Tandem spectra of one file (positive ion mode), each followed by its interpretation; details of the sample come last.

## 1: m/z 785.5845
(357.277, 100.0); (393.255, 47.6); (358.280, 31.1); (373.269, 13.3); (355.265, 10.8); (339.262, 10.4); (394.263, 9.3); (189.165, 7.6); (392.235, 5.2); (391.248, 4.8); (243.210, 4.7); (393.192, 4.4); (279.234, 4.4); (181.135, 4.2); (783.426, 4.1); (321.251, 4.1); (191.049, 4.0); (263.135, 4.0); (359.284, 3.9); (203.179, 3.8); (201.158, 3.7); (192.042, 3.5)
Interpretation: Ion formula probably C48H81O8+. (p = 0.70). Observed at 6.3 min.
Assigned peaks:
- m/z 189.165 C14H21+
- m/z 243.210 C18H27+
- m/z 355.265 C24H35O2+
- m/z 357.277 C24H37O2+
- m/z 391.248 C23H35O5+
- m/z 393.192 C21H29O7+
- m/z 393.255 C30H33+
Candidates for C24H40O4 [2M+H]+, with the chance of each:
- Deoxycholic acid, CC(CCC(=O)O)C1CCC2C3CCC4CC(O)CCC4(C)C3CC(O)C12C, p=0.21
- ChenoDeoxyCholic acid, CC(CCC(=O)O)C1CCC2C3C(O)CC4CC(O)CCC4(C)C3CCC12C, p=0.07
- CC(CCC(=O)O)C1CCC2C3CCC4CC(O)CCC4(C)C3C(O)CC12C, p=0.04
- Hyodeoxycholic acid, CC(CCC(=O)O)C1CCC2C3CC(O)C4CC(O)CCC4(C)C3CCC12C, p=0.04
- 1beta,3alpha-Dihydroxy-5beta-cholan-24-oic Acid, CC(CCC(=O)O)C1CCC2C3CCC4CC(O)CC(O)C4(C)C3CCC12C, p=0.03
- other, p=0.61

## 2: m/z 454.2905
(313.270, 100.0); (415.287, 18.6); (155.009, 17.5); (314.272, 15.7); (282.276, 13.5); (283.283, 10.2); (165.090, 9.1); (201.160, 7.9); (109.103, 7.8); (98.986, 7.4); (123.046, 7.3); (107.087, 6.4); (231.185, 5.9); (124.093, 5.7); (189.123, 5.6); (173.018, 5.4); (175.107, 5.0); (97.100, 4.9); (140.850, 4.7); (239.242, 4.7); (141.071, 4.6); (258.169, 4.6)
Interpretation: The ion is C21H45NO7P+. Observed at 6.6 min.

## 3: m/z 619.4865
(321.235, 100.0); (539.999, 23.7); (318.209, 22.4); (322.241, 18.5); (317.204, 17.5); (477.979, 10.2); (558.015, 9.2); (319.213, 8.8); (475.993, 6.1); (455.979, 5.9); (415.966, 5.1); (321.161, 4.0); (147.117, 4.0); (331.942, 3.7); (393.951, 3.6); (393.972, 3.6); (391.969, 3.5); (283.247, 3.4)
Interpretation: Ion formula probably C36H68NaO6+. A better scan would help confirm this. Much of the strong signal is not assigned to this ion. Observed at 6.9 min.

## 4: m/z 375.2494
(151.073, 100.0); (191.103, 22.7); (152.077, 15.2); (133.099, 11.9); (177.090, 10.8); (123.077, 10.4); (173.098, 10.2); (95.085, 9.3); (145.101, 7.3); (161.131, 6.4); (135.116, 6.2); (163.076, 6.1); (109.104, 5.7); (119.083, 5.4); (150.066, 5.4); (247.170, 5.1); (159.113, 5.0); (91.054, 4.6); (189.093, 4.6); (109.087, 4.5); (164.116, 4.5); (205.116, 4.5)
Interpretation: Fragments with one fitting formula: 145.101 C11H13+, 135.116 C10H15+, 95.085 C7H11+. Observed at 6.9 min.

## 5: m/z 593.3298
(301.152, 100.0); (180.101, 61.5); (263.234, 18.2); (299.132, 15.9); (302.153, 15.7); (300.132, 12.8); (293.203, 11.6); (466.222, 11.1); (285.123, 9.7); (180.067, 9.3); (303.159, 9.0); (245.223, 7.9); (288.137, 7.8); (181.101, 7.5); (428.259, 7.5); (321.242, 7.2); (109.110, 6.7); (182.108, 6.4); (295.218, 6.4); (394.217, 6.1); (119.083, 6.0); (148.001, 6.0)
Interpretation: Ion C33H45N4O6+, likely [M+H]+ of C33H44N4O6; structure open. A better scan would help confirm this. (p = 0.90). Observed at 7.0 min.
Assigned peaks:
- m/z 180.101 C10H14NO2+
- m/z 181.101 C14H13+
- m/z 245.223 C13H29N2O2+
- m/z 263.234 C16H29N3+•
- m/z 285.123 C16H17N2O3+
- m/z 288.137 C20H18NO+
- m/z 295.218 C20H27N2+
- m/z 300.132 C16H18N3O3+
- m/z 321.242 C20H33O3+
- m/z 428.259 C29H34NO2+
- m/z 466.222 C27H32NO6+
Candidates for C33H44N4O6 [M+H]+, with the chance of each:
- CCC1=C(C)C(Cc2[nH]c(Cc3[nH]c(CC4NC(=O)C(C)C4CC)c(C)c3CCC(=O)O)c(CCC(=O)O)c2C)=NC1=O, p=0.27
- CCC1=C(C)C(Cc2[nH]c(Cc3[nH]c(CC4NC(=O)C(CC)=C4C)c(C)c3CCC(=O)O)c(CCC(=O)O)c2C)NC1=O, p=0.05
- other, p=0.68

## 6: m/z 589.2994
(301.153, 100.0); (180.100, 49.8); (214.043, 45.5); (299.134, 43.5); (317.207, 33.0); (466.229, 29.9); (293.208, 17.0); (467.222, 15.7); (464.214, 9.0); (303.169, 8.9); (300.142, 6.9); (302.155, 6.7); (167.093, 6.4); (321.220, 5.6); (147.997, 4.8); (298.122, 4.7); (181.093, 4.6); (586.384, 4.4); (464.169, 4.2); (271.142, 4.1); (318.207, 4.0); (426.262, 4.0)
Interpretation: Ion C33H41N4O6+, likely [M+H]+ of C33H40N4O6; structure open. Likely class: Tetrapyrroles and derivatives. A better scan would help confirm this. (p = 0.74). Observed at 7.1 min.
Assigned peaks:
- m/z 181.093 C4H13N4O4+
- m/z 293.208 C13H29N2O5+
- m/z 298.122 C21H16NO+
- m/z 299.134 C12H19N4O5+
- m/z 301.153 C17H21N2O3+
- m/z 303.169 C17H23N2O3+
- m/z 317.207 C15H29N2O5+
- m/z 321.220 C23H29O+
- m/z 467.222 C31H31O4+
Candidates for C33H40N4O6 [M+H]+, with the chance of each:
- C=CC1=C(C)C(Cc2[nH]c(Cc3[nH]c(CC4NC(=O)C(C)=C4C=C)c(C)c3CCC(=O)O)c(CCC(=O)O)c2C)NC1=O, p=0.16
- other, p=0.84

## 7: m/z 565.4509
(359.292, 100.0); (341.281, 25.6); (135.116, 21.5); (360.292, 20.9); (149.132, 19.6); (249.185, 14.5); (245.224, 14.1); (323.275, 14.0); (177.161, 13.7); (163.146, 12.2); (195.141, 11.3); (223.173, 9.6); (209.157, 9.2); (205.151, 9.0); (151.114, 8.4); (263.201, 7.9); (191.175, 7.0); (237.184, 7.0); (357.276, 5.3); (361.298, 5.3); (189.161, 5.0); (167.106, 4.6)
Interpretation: Fragments with one fitting formula: 149.132 C11H17+, 135.116 C10H15+. Observed at 7.2 min.

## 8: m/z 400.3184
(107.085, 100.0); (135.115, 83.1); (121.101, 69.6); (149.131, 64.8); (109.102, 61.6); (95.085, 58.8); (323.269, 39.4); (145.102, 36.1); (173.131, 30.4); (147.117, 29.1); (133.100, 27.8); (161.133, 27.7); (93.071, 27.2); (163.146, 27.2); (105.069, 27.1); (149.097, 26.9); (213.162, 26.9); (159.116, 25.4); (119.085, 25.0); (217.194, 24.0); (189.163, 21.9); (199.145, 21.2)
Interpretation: Ion formula probably C26H42NO2+. This spectrum alone may not be enough to confirm it. (p = 0.55). Observed at 7.2 min.
Assigned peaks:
- m/z 95.085 C7H11+
- m/z 105.069 C8H9+
- m/z 107.085 C8H11+
- m/z 109.102 C8H13+
- m/z 119.085 C9H11+
- m/z 121.101 C9H13+
- m/z 147.117 C11H15+
- m/z 159.116 C12H15+
- m/z 161.133 C12H17+
- m/z 189.163 C14H21+
- m/z 217.194 C16H25+

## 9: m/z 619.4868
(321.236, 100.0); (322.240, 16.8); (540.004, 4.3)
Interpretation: Ion formula probably C36H68NaO6+. A better scan would help confirm this. Much of the strong signal is not assigned to this ion. Observed at 7.6 min.

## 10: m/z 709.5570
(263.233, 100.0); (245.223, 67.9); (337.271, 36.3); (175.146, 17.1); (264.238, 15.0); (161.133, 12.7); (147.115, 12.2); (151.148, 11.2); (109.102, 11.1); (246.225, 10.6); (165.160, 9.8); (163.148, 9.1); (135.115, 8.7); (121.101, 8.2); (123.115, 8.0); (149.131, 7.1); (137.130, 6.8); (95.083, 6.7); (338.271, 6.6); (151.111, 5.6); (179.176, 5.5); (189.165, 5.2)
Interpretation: Fragments with one fitting formula: 163.148 C12H19+, 161.133 C12H17+, 151.148 C11H19+, 121.101 C9H13+, 109.102 C8H13+. Observed at 7.8 min.

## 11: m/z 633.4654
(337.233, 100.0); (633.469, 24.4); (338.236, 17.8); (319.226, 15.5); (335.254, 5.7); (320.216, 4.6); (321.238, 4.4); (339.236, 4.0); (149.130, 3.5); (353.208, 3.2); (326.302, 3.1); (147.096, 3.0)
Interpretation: Ion formula probably C36H66NaO7+. (p = 0.71). Observed at 7.9 min.
Assigned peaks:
- m/z 321.238 C18H34NaO3+
- m/z 335.254 C19H36NaO3+
- m/z 337.233 C18H34NaO4+
- m/z 633.469 precursor
Candidates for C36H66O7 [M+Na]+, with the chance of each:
- CCCCCC=CCC(O)C(O)CCCCCCCC(=O)OC(CCCCCCCC(=O)O)C(O)CC=CCCCCC (in silico), p=0.06
- CCCCCC=CCC(O)C(O)CCCCCCCC(=O)OC(CC=CCCCCC)C(O)CCCCCCCC(=O)O (in silico), p=0.03
- CCCCCCC(O)CC=CCCCCCCC(O)C(=O)OC(CCCCCCC=CCC(O)CCCCCC)C(=O)O (in silico), p=0.03
- other, p=0.88

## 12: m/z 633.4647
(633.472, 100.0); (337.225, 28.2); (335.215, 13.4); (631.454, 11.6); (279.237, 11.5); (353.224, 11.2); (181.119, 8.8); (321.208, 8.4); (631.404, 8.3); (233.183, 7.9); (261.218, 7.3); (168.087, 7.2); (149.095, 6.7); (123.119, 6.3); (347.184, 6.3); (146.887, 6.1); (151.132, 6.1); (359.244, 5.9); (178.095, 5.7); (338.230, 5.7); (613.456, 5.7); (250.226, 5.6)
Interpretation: Ion formula probably C36H66NaO7+. A better scan would help confirm this. Observed at 8.1 min.

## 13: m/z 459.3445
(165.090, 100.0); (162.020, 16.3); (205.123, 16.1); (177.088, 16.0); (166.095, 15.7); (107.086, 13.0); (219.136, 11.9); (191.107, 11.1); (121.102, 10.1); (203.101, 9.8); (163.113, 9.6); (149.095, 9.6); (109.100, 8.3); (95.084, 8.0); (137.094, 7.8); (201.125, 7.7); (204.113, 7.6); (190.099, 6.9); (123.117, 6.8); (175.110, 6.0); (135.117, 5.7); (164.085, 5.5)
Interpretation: The ion is C29H47O4+. A better scan would help confirm this. Observed at 8.3 min.

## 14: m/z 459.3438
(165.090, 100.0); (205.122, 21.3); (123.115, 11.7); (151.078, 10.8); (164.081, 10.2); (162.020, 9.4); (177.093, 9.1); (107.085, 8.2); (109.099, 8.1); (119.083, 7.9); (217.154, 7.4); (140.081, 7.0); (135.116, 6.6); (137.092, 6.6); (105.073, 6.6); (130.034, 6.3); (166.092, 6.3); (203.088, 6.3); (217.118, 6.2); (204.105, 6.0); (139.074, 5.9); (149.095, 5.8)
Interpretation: Ion C29H47O4+, likely [M+H]+ of C29H46O4; structure open. A better scan would help confirm this. (p = 0.73). Observed at 8.3 min.
Assigned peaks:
- m/z 107.085 C8H11+
- m/z 135.116 C10H15+
- m/z 139.074 C8H11O2+
- m/z 149.095 C10H13O+
- m/z 165.090 C10H13O2+
- m/z 205.122 C13H17O2+

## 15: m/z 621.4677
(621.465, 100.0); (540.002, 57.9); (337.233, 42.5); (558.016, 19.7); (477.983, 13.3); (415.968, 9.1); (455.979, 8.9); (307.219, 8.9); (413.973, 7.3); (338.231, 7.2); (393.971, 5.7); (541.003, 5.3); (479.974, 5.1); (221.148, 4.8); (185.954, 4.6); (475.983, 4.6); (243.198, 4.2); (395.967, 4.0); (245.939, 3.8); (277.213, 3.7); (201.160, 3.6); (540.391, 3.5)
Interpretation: Ion formula probably C35H66NaO7+. A better scan would help confirm this. Observed at 8.4 min.

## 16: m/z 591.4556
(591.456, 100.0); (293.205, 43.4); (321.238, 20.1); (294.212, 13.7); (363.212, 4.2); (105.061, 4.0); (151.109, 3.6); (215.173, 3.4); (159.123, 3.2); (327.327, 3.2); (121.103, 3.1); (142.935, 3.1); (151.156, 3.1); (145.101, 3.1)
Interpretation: Ion formula probably C34H64NaO6+. A better scan would help confirm this. Observed at 8.5 min.

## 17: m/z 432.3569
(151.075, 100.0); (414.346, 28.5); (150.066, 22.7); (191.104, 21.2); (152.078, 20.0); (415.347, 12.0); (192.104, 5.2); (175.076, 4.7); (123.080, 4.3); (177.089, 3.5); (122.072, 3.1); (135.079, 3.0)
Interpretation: Mass differences fit H2O to 414.346. Formula candidates: C26H46N3O2+, score 0.78. Top candidate: [M+H]+ of C26H45N3O2. Under C26H46N3O2+: assigned ions: 414.346 C26H44N3O+, 151.075 C9H11O2+, 150.066 C7H8N3O+, 123.080 C8H11O+. Observed at 8.9 min.

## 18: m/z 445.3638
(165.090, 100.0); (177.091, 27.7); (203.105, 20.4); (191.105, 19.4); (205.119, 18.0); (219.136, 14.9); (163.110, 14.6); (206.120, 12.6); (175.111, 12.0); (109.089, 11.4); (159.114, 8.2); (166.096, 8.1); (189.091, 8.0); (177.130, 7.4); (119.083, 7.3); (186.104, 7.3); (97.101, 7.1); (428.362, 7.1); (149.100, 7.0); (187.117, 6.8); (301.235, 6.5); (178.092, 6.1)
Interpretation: The ion is C29H49O3+. A better scan would help confirm this. (p = 0.91). Observed at 9.1 min.
Assigned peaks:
- m/z 97.101 C7H13+
- m/z 165.090 C10H13O2+
- m/z 175.111 C12H15O+
- m/z 177.091 C11H13O2+
- m/z 189.091 C12H13O2+
- m/z 203.105 C13H15O2+

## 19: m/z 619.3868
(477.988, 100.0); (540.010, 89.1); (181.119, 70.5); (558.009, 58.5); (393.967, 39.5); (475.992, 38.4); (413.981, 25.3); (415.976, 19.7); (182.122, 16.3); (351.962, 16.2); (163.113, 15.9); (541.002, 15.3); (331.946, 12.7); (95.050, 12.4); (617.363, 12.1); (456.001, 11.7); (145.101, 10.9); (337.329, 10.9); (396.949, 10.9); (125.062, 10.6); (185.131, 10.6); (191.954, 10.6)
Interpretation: Fragments with one fitting formula: 145.101 C11H13+, 95.050 C6H7O+. Observed at 9.3 min.

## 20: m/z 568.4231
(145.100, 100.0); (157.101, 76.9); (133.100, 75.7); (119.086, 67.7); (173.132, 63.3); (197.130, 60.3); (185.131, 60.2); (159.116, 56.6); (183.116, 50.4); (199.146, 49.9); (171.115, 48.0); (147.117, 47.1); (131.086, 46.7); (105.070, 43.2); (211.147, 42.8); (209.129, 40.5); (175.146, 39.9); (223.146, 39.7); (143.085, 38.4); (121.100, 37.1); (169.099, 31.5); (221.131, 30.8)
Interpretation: Fragments with one fitting formula: 173.132 C13H17+, 159.116 C12H15+, 157.101 C12H13+, 147.117 C11H15+, 145.100 C11H13+, 143.085 C11H11+, 133.100 C10H13+, 131.086 C10H11+, 119.086 C9H11+, 105.070 C8H9+. Observed at 9.5 min.

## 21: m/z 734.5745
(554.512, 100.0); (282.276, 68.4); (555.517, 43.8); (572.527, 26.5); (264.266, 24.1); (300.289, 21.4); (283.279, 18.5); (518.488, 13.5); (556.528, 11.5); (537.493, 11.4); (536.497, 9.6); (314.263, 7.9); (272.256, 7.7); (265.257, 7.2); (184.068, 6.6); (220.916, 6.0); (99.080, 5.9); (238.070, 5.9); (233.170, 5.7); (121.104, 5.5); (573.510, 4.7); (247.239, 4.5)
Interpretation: The ion is C40H80NO10+. A better scan would help confirm this. Observed at 9.8 min.

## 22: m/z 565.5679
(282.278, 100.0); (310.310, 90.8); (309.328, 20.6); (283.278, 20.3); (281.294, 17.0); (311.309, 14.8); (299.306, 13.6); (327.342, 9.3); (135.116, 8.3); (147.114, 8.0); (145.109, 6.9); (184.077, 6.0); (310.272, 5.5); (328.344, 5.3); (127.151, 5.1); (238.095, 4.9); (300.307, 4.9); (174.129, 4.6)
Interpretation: [M+H]+ of C36H72N2O2; probably N-[2-(hexadecanoylamino)ethyl]octadecanamide, CCCCCCCCCCCCCCCCCC(=O)NCCNC(=O)CCCCCCCCCCCCCCC or a near isomer. Likely class: Fatty Acyls. (p = 0.72). Observed at 10.0 min.
Assigned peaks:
- m/z 135.116 C10H15+
- m/z 281.294 C18H37N2+
- m/z 282.278 C18H36NO+
- m/z 299.306 C18H39N2O+
- m/z 310.272 C19H36NO2+
- m/z 310.310 C20H40NO+
Candidates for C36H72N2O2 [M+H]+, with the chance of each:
- N-[2-(hexadecanoylamino)ethyl]octadecanamide, CCCCCCCCCCCCCCCCCC(=O)NCCNC(=O)CCCCCCCCCCCCCCC, p=0.72
- other, p=0.28

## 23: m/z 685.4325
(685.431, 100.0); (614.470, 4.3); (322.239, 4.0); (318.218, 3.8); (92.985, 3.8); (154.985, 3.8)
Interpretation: Ion formula probably C42H63NaO4P+. This ion alone may not settle the call. Observed at 11.7 min.

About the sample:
Organism or sample type: Mus musculus
MS platform: maXis
Preparation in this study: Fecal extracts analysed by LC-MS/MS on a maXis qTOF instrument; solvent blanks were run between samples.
Sample: method: maXis qTOF, LC-MS/MS; time: before antibiotics; treatment: antibiotics (ampicillin, vancomycin, neomycin, metronidazole) and bile acid gavage; material: feces
Data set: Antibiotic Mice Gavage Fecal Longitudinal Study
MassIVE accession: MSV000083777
